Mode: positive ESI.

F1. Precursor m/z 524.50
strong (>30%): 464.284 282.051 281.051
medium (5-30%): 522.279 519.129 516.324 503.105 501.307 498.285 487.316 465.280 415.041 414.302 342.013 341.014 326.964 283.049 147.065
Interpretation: Likely siloxane background ion. A better scan would help confirm this. RT 11.4 min.

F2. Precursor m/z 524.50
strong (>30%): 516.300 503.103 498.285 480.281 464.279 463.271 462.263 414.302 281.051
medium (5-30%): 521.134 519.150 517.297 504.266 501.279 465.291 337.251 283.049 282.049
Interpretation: Likely siloxane background ion. A better scan would help confirm this. RT 11.4 min.

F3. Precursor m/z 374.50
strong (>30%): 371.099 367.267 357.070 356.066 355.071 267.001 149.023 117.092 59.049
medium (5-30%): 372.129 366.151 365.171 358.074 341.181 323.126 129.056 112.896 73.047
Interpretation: Likely siloxane background ion. A better scan would help confirm this. RT 11.5 min.

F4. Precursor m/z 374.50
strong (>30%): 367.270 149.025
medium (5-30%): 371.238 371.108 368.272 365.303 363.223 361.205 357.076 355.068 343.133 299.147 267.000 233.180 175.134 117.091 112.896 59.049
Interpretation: Likely siloxane background ion. A better scan would help confirm this. RT 11.4 min.

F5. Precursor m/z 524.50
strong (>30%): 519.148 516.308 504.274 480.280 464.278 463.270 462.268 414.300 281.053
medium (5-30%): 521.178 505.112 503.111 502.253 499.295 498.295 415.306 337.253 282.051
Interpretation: Likely siloxane background ion. A better scan would help confirm this. RT 11.5 min.

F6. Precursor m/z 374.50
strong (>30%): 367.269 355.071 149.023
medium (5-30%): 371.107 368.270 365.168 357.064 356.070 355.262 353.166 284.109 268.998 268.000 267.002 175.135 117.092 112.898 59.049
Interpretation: Likely siloxane background ion. A better scan would help confirm this. RT 11.4 min.

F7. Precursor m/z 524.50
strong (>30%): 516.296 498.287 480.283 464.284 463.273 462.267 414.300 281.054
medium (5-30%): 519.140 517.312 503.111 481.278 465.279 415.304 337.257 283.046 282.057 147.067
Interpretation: Likely siloxane background ion. A better scan would help confirm this. RT 11.5 min.

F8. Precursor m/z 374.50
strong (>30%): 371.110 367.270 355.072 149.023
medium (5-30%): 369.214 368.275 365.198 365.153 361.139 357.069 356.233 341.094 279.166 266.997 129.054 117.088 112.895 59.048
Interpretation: Likely siloxane background ion. A better scan would help confirm this. RT 11.5 min.

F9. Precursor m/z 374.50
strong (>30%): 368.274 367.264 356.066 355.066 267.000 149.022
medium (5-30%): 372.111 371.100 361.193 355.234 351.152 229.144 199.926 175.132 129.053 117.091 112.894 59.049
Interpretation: Likely siloxane background ion. A better scan would help confirm this. RT 11.4 min.

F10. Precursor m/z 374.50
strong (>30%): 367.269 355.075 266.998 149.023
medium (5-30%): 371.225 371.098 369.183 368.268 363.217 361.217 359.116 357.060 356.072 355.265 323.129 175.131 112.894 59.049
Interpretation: Likely siloxane background ion. A better scan would help confirm this. RT 11.4 min.

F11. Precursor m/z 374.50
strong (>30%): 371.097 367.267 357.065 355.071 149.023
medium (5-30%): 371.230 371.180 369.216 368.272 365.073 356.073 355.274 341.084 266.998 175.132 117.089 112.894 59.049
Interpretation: Likely siloxane background ion. A better scan would help confirm this. RT 11.4 min.

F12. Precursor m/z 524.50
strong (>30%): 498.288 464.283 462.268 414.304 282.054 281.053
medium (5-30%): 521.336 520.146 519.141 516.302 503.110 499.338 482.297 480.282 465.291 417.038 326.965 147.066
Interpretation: Likely siloxane background ion. A better scan would help confirm this. RT 11.4 min.

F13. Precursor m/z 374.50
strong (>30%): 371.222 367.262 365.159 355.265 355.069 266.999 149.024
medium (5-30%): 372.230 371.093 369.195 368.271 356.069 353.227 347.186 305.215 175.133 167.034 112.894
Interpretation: Likely siloxane background ion. A better scan would help confirm this. RT 11.5 min.

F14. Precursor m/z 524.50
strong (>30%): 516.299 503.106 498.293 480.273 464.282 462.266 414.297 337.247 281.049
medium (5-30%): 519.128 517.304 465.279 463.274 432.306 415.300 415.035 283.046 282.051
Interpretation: Likely siloxane background ion. A better scan would help confirm this. RT 11.5 min.

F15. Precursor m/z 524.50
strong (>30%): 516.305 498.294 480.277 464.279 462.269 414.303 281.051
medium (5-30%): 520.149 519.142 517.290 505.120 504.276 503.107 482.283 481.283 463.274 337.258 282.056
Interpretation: Likely siloxane background ion. A better scan would help confirm this. RT 11.5 min.

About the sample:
Organism: Homo sapiens
Mass spectrometer: TripleTOF 5600+
Method: SWATH positive mode
Material: serum
Clinical group: NASH with hepatocellular carcinoma
Title: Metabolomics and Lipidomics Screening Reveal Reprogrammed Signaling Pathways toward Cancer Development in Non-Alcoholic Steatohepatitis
